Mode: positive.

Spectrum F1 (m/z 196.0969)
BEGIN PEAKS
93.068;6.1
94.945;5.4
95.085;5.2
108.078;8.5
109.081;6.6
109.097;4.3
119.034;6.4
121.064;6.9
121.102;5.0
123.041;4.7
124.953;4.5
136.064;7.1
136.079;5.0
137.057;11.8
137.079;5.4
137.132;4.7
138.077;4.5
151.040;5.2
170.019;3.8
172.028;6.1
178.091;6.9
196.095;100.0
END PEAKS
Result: Best ion formula, uncertain: C10H14NO3+. RT 174 s.

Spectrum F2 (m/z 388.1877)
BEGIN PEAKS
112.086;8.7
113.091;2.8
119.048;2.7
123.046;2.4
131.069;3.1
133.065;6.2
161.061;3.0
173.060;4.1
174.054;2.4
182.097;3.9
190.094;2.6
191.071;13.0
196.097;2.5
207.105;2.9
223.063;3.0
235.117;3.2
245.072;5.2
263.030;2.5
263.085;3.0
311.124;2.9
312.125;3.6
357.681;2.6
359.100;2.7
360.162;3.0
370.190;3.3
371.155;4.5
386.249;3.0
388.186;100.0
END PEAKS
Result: Low-mass fragments fit 119.048 C8H7O+, 112.086 C5H10N3+. RT 178 s.

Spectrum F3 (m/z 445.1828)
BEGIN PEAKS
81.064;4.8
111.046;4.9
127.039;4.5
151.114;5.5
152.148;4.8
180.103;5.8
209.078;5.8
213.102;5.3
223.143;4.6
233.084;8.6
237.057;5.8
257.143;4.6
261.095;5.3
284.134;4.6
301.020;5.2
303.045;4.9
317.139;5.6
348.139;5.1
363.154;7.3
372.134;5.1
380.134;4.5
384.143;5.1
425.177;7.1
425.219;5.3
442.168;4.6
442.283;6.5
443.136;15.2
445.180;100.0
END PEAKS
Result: Best ion formula, uncertain: C22H30NaO8+. This scan alone may not settle the call. RT 178 s.

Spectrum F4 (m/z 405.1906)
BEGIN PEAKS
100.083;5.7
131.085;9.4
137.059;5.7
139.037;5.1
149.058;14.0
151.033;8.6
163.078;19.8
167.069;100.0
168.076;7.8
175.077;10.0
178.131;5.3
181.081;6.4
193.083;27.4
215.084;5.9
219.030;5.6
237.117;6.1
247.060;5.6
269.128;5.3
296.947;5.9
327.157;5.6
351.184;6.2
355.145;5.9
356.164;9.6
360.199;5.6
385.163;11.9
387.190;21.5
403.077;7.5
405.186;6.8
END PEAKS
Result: Likely formula C22H28O7 ([M+H]+, ion C22H29O7+). RT 172 s.

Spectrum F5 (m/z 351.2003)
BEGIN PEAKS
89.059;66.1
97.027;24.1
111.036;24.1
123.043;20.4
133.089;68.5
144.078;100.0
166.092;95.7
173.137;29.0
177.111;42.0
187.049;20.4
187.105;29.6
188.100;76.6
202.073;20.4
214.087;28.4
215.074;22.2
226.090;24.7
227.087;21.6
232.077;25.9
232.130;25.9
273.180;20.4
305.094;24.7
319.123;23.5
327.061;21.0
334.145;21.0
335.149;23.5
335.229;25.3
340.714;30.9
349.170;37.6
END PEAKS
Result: Low-mass fragments fit 89.059 C4H9O2+. Commonly read as 89.059 (polyethylene glycol unit), though other structures fit. RT 177 s.

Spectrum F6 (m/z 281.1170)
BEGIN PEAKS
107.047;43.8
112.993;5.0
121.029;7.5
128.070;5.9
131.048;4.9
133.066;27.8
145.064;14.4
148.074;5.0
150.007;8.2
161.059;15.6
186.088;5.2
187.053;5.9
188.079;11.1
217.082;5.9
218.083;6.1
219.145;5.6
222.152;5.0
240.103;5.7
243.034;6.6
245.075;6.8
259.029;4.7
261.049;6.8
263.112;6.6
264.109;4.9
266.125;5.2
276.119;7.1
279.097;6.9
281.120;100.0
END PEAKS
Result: Low-mass fragments fit 145.064 C10H9O+, 128.070 C6H10NO2+. RT 177 s.

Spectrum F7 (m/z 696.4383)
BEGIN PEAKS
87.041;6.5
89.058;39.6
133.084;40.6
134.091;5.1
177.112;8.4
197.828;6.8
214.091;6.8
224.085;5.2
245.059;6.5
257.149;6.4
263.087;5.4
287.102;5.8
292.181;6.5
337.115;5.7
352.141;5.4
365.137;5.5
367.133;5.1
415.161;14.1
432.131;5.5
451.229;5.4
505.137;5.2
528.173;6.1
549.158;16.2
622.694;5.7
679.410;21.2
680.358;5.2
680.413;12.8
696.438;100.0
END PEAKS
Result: Composition C30H66NO16+; not identified further. This scan alone may not settle the call. RT 176 s.

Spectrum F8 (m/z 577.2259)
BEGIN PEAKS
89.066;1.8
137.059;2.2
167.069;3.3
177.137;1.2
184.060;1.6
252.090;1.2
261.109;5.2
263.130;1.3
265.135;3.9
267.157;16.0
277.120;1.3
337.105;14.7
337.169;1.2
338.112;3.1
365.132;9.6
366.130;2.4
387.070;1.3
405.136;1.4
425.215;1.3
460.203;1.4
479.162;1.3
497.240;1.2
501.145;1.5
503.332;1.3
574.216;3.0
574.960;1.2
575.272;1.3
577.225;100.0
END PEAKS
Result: Best ion formula, uncertain: C27H38NaO12+. This scan alone may not settle the call. RT 172 s.

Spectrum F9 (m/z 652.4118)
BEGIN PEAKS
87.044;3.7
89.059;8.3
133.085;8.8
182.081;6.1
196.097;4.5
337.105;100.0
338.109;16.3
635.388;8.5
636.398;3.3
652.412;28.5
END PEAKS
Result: Best ion formula, uncertain: C28H62NO15+. RT 172 s.

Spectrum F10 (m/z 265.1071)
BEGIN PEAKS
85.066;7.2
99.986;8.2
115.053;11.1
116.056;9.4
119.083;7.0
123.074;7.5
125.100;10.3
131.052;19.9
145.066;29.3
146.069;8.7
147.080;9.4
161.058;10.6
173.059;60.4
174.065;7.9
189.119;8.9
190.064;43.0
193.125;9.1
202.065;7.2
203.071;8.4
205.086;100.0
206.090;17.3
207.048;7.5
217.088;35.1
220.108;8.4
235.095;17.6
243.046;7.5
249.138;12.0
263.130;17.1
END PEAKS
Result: Composition C14H17O5+; not identified further. RT 175 s.

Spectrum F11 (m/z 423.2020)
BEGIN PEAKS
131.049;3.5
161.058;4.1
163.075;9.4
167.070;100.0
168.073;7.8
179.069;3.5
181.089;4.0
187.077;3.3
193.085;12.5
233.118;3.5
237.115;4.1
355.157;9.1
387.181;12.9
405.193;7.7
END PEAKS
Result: Tentatively 5,5'-Dimethoxysecoisolariciresinol, COc1cc(CC(CO)C(CO)Cc2cc(OC)c(O)c(OC)c2)cc(OC)c1O (C22H30O8, [M+H]+). Likely class: Dibenzylbutane lignans. Confidence 0.58. RT 172 s.
Annotated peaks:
163.075 C10H11O2+
167.070 C9H11O3+
193.085 C11H13O3+
Structure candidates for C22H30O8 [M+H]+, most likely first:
5,5'-Dimethoxysecoisolariciresinol, COc1cc(CC(CO)C(CO)Cc2cc(OC)c(O)c(OC)c2)cc(OC)c1O, p=0.58
none of these, p=0.42

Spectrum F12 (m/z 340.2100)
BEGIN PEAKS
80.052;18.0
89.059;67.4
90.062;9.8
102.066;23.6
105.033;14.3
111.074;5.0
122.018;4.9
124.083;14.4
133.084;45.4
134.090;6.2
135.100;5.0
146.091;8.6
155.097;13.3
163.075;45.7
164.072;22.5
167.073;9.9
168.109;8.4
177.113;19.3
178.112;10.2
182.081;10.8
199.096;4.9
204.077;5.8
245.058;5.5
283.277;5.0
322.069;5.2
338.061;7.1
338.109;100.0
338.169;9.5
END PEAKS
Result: Low-mass fragments fit 102.066 C3H8N3O+, 89.059 C4H9O2+. Commonly read as 89.059 (polyethylene glycol unit), though other structures fit. RT 176 s.

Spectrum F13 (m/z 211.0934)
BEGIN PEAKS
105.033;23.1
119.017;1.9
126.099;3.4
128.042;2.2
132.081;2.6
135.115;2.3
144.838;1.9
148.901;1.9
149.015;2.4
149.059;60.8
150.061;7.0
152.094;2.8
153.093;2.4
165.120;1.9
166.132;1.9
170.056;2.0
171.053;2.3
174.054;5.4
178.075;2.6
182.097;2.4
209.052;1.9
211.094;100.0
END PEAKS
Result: Best ion formula, uncertain: C9H16NaO4+. This scan alone may not settle the call. RT 177 s.

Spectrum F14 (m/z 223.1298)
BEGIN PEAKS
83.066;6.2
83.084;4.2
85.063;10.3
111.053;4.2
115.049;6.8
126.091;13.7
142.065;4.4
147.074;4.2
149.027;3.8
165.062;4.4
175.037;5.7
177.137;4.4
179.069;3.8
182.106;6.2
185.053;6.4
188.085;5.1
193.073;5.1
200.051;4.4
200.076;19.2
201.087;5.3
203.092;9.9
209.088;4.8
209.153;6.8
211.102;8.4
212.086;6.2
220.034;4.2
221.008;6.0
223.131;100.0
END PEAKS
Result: Best ion formula, uncertain: C11H20NaO3+. This scan alone may not settle the call. RT 171 s.

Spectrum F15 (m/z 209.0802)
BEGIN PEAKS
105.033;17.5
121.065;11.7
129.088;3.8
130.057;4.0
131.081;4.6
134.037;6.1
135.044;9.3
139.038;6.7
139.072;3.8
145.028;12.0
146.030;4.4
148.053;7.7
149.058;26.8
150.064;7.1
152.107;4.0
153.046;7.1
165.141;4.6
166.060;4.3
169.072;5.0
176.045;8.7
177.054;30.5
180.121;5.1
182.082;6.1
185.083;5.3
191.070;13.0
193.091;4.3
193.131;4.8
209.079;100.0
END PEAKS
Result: Neutral losses: H2O to 191.070, CH4O to 177.054, C2H4O2 to 149.058. Low-mass fragments fit 139.038 C7H7O3+, 131.081 C5H11N2O2+. RT 174 s.

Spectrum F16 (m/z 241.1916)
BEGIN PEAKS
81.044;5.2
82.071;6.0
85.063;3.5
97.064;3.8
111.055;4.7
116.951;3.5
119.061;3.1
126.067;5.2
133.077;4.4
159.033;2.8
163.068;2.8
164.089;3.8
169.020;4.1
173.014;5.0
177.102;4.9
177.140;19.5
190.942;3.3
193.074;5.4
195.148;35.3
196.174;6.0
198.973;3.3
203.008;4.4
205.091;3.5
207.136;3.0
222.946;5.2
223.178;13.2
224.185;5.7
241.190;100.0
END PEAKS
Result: Best ion formula, uncertain: C13H25N2O2+. This scan alone may not settle the call. RT 175 s.

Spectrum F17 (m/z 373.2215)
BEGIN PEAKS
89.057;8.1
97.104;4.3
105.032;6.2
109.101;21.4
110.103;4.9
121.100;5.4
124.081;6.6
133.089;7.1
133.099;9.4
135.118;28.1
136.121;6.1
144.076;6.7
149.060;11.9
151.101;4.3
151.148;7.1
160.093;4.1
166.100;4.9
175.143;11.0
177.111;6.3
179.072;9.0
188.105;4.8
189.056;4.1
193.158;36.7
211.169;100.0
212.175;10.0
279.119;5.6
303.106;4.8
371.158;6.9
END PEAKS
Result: Likely formula C19H32O7 ([M+H]+, ion C19H33O7+). This scan alone may not settle the call. Confidence 0.87. RT 179 s.
Annotated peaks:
109.101 C8H13+
121.100 C9H13+
149.060 C9H9O2+
151.148 C11H19+
177.111 C8H17O4+
193.158 C13H21O+
211.169 C13H23O2+

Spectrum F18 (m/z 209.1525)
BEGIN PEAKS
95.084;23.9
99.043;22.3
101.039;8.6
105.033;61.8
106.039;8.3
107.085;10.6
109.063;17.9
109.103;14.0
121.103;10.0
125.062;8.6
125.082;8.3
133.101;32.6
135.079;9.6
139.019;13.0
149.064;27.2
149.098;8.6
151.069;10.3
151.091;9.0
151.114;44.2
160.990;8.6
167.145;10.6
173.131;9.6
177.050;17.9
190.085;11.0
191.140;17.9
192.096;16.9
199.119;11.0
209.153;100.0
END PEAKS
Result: Neutral losses: 2 H2O to 173.131. Low-mass fragments fit 133.101 C10H13+, 107.085 C8H11+. RT 170 s.

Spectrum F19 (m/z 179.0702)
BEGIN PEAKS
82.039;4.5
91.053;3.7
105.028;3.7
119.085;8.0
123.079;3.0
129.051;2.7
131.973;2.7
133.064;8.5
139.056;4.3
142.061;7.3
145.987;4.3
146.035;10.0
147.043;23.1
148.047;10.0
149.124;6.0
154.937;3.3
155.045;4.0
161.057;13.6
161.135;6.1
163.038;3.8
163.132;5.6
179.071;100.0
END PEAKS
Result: [M+H]+ of C10H10O3; a weak lead is Coniferyl aldehyde, COc1cc(C=CC=O)ccc1O or something close to it. RT 171 s.

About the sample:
Sample origin: Homo sapiens
Acquired on: maXis
Sample metadata: material: feces
Data set: Danone fermentation study
